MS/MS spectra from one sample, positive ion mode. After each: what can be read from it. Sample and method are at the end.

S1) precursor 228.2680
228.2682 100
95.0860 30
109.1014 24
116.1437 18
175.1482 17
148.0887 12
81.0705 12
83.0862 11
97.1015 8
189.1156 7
Composition C15H34N+; not identified further. Retention 4.2 min.

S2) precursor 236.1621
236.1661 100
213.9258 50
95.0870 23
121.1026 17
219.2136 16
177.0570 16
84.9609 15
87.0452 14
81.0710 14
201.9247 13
Fragments with one fitting formula: 95.0870 C7H11+, 87.0452 C4H7O2+, 81.0710 C6H9+. Retention 3.7 min.

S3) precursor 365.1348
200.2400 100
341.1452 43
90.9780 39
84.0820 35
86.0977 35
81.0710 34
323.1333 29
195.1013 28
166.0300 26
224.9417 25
Fragments with one fitting formula: 86.0977 C5H12N+, 84.0820 C5H10N+, 81.0710 C6H9+. Possible markers: 86.0977 (leucine or isoleucine immonium), 84.0820 (lysine or pipecolate immonium). Retention 4.3 min.

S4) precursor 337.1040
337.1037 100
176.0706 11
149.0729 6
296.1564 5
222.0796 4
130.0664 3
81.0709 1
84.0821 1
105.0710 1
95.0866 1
Fragments with one fitting formula: 130.0664 C9H8N+, 105.0710 C8H9+, 95.0866 C7H11+, 84.0821 C5H10N+, 81.0709 C6H9+. Possible markers: 130.0664 (indole methylene). Retention 4.4 min.

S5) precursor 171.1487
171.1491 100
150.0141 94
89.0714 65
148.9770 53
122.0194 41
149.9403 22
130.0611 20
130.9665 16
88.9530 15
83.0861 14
Tentative composition C9H19N2O+. The call may need more than this one scan. Much of the strong signal is not assigned to this ion. Retention 3.9 min.

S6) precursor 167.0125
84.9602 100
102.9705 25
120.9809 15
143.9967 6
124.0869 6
Likely inorganic or metal-containing ion. (p = 0.80). Retention 4.5 min.

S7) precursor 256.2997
256.2995 100 precursor
144.1746 12 C9H22N+
140.0682 5
232.9320 2
250.9430 2
204.9365 1
145.1800 1
89.0611 1
84.9611 1
176.9400 1
Composition C17H38N+; not identified further. Likely class: Organonitrogen compounds. A better scan would help confirm this. (p = 0.92). Retention 4.4 min.

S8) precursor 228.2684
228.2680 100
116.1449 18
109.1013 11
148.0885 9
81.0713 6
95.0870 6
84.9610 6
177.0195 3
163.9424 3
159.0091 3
Tentative composition C15H34N+. Retention 3.8 min.

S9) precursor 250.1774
250.1776 100 precursor
95.0859 43 C7H11+
81.0703 32 C6H9+
109.1015 26 C8H13+
125.0963 26 C8H13O+
121.1029 22
93.0713 18 C7H9+
134.0338 16
135.1182 15 C10H15+
107.0869 15 C8H11+
Tentative composition C13H25NNaO2+. This ion alone may not settle the call. (p = 0.59). Retention 4.3 min.

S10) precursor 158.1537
158.1538 100 precursor
102.0917 36 C5H12NO+ (loss of C4H8)
125.0026 8
128.9507 5
146.9612 4
106.9923 3
97.0080 3
135.9454 3
113.9639 3
153.9559 2
Ion C9H20NO+, likely [M+H]+ of C9H19NO; structure open. (p = 0.86). Retention 4.0 min.
Candidates for C9H19NO [M+H]+, with the chance of each: 3-methyl-N-(2-methylpropyl)butanamide, CC(C)CNC(=O)CC(C)C, p=6%; N-(2-methylpropyl)pentanamide, CCCCC(=O)NCC(C)C, p=6%; N,N-dibutylformamide, CCCCN(C=O)CCCC, p=5%; not listed, p=83%

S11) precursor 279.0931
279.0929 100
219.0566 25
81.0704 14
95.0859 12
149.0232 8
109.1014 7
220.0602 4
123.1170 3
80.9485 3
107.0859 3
Composition C18H16OP+; not identified further. Retention 4.1 min.

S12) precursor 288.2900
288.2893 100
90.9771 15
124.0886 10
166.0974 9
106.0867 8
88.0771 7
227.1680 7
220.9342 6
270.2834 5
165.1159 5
Composition C17H38NO2+; not identified further. Retention 4.7 min.

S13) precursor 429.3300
148.0603 100 C5H10NO4+
130.0499 90 C5H8NO3+
429.3318 87 precursor
84.0449 33 C4H6NO+
102.0553 26 C4H8NO2+
90.9779 12
121.1026 6 C9H13+
86.0975 5 C5H12N+
95.0868 5 C7H11+
149.0646 4
A weak lead: FA 18:1 amide of glutamic acid, C23H41NO5, [M+NH4]+. (p = 0.62). Retention 4.0 min.

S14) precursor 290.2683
290.2686 100 precursor
242.2475 32 C15H32NO+ (loss of CH4O2)
122.0813 7 C4H12NO3+
243.2506 6
88.0762 6 C4H10NO+
118.0865 3 C5H12NO2+
272.2625 2
95.0868 2 C7H11+
86.0613 1 C4H8NO+
Ion C16H36NO3+, likely [M+H]+ of C16H35NO3; structure open. Likely class: Organonitrogen compounds. (p = 0.80). Retention 4.5 min.
Candidates for C16H35NO3 [M+H]+, with the chance of each: N,N-bis(2-hydroxyethyl)dodecan-1-amine oxide, CCCCCCCCCCCC[N+]([O-])(CCO)CCO, p=46%; not listed, p=54%

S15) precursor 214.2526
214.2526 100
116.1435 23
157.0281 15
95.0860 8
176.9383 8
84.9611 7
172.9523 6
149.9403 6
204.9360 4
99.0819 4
Tentative composition C14H32N+. Retention 4.1 min.

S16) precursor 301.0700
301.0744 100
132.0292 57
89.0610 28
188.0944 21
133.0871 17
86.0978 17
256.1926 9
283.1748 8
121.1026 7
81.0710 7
Fragments with one fitting formula: 133.0871 C6H13O3+, 89.0610 C4H9O2+, 86.0978 C5H12N+, 81.0710 C6H9+. Possible markers: 133.0871 (polyethylene glycol unit), 89.0610 (polyethylene glycol unit), 86.0978 (leucine or isoleucine immonium). Retention 4.1 min.

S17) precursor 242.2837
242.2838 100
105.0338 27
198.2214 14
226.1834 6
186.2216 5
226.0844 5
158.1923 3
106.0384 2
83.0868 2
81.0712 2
Tentative composition C16H36N+. A better scan would help confirm this. Retention 4.4 min.

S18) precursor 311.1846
209.1170 100 C12H17O3+
237.1118 84 C13H17O4+ (loss of C4H10O)
124.9375 48
255.1226 20 C13H19O5+ (loss of C4H8)
148.0868 17
189.1136 16 C9H17O4+
238.1197 13
210.1203 12
153.0562 9 C8H9O3+
98.9855 8
Tentative composition C17H27O5+. (p = 0.58). Retention 4.6 min.

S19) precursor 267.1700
98.9846 100 H4O4P+
250.1776 10
95.0860 6 C7H11+
155.1064 5
81.0706 5 C6H9+
[M+H]+ of C12H27O4P, probably Tributyl phosphate, CCCCOP(=O)(OCCCC)OCCCC. Likely class: Organic phosphoric acids and derivatives. (p = 0.86). Retention 4.0 min.
Candidates for C12H27O4P [M+H]+, with the chance of each: Tributyl phosphate, CCCCOP(=O)(OCCCC)OCCCC, p=86%; not listed, p=14%

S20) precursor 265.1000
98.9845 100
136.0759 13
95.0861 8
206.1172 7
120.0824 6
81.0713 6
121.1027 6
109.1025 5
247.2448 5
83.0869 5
Fragments with one fitting formula: 121.1027 C9H13+, 120.0824 C8H10N+, 109.1025 C8H13+, 95.0861 C7H11+, 83.0869 C6H11+, 81.0713 C6H9+. Retention 4.1 min.

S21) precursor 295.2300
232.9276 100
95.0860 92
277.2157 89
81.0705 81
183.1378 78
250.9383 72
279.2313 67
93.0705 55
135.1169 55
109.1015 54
Fragments with one fitting formula: 95.0860 C7H11+, 93.0705 C7H9+, 81.0705 C6H9+. Retention 4.0 min.

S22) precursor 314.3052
314.3050 100 precursor
268.2996 40 C18H38N+ (loss of CH2O2)
149.0596 23
269.3027 9
105.0337 4
184.2090 2
268.2723 2
95.0871 2 C7H11+
150.0651 2
Tentative composition C19H40NO2+. (p = 0.68). Retention 4.7 min.
Candidates for C19H39NO2 [M+H]+, with the chance of each: CCCCCCCCCCCCCNC(CC(C)C)C(=O)O, p=24%; CCCCCCCCCCCCCNC(C(=O)O)C(C)CC, p=15%; 2-(heptadecylamino)acetic acid, CCCCCCCCCCCCCCCCCNCC(=O)O, p=11%; 3-methyl-2-(tetradecylamino)butanoic acid, CCCCCCCCCCCCCCNC(C(=O)O)C(C)C, p=5%; not listed, p=45%

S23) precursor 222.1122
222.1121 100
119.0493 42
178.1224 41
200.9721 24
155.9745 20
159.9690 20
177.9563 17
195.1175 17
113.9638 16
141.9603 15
Composition C12H16NO3+; not identified further. Retention 4.3 min.

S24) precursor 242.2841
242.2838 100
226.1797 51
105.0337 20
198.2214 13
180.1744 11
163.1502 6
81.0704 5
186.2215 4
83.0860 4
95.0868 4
Composition C16H36N+; not identified further. A better scan would help confirm this. Retention 3.7 min.

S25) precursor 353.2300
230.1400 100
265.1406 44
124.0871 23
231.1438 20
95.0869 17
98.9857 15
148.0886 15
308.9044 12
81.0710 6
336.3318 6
Fragments with one fitting formula: 95.0869 C7H11+, 81.0710 C6H9+. Retention 4.7 min.

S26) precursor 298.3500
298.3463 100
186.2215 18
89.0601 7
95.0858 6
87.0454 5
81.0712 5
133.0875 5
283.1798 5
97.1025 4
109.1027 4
Fragments with one fitting formula: 97.1025 C7H13+, 95.0858 C7H11+, 89.0601 C4H9O2+, 87.0454 C4H7O2+, 81.0712 C6H9+. Possible markers: 89.0601 (polyethylene glycol unit). Retention 4.0 min.

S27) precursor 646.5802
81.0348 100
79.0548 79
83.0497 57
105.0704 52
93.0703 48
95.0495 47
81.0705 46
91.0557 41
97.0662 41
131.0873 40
Fragments with one fitting formula: 105.0704 C8H9+, 97.0662 C6H9O+, 93.0703 C7H9+, 91.0557 C7H7+, 81.0705 C6H9+, 81.0348 C5H5O+, 79.0548 C6H7+. Possible markers: 91.0557 (benzyl or tropylium). Formula candidates: C41H76NO4+ 0.25. Retention 4.3 min.

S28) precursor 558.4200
117.0913 100 C6H13O2+
175.1331 36 C9H19O3+
233.1769 15 C12H25O4+
115.0760 12 C6H11O2+
86.0975 9
81.0710 7 C6H9+
81.0347 6 C5H5O+
258.1078 5
118.0956 5
123.0797 5 C8H11O+
Tentatively PPG (9), CC(O)COC(C)COC(C)COC(C)COC(C)COC(C)COC(C)COC(C)COC(C)CO (C27H56O10, [M+NH4]+). Likely class: Organooxygen compounds. (p = 0.64). Retention 4.2 min.
Candidates for C27H56O10 [M+NH4]+, with the chance of each: PPG (9), CC(O)COC(C)COC(C)COC(C)COC(C)COC(C)COC(C)COC(C)COC(C)CO, p=64%; not listed, p=36%

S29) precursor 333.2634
279.2314 100 C18H31O2+ (loss of 3 H2O)
81.0704 61 C6H9+
95.0859 56 C7H11+
109.1015 39 C8H13+
113.0963 30 C7H13O+
135.1185 25 C10H15+
127.1119 24 C8H15O+
280.2351 24
85.1017 22 C6H13+
121.1013 22 C9H13+
Ion C18H37O5+, likely [M+H]+ of C18H36O5; structure open. Likely class: Fatty Acyls. (p = 1.00). Retention 4.4 min.
Candidates for C18H36O5 [M+H]+, with the chance of each: 9,11,12-trihydroxyoctadecanoic acid, CCCCCCC(O)C(O)CC(O)CCCCCCCC(=O)O, p=9%; 10,11,12-trihydroxyoctadecanoic acid, CCCCCCC(O)C(O)C(O)CCCCCCCCC(=O)O, p=6%; 9,10,12-trihydroxyoctadecanoic acid, CCCCCCC(O)CC(O)C(O)CCCCCCCC(=O)O, p=5%; not listed, p=80%

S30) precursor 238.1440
178.1225 100 C11H16NO+ (loss of C2H4O2)
238.1433 96 precursor
89.0602 67
133.0859 32
179.1265 17
95.0859 16 C7H11+
81.0712 10 C6H9+
109.1026 9 C8H13+
83.0869 7 C6H11+
84.9606 5
Tentative composition C13H20NO3+. A better scan would help confirm this. (p = 0.79). Retention 4.1 min.

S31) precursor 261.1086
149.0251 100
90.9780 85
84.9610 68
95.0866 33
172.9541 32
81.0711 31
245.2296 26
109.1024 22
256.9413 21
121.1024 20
Fragments with one fitting formula: 121.1024 C9H13+, 109.1024 C8H13+, 95.0866 C7H11+, 81.0711 C6H9+. Retention 3.7 min.

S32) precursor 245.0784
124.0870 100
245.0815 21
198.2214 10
Tentative composition C12H14NaO4+. A better scan would help confirm this. Retention 4.4 min.

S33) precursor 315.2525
279.2314 100 C18H31O2+ (loss of 2 H2O)
149.0596 100
95.0859 59 C7H11+
81.0704 54 C6H9+
109.1014 49 C8H13+
127.1134 31 C8H15O+
135.1169 28 C10H15+
280.2348 26
121.1014 23 C9H13+
113.0965 22 C7H13O+
A weak lead: FA 18:1;O2, C18H34O4, [M+H]+. (p = 0.70). Retention 4.4 min.

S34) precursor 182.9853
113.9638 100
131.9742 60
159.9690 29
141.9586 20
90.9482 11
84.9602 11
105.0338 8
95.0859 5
Likely inorganic or metal-containing ion. (p = 0.80). Retention 4.2 min.

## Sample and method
Acquired on: Q Exactive
Study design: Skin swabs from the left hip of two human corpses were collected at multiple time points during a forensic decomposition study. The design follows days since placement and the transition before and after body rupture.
This injection: run type: blank
Study: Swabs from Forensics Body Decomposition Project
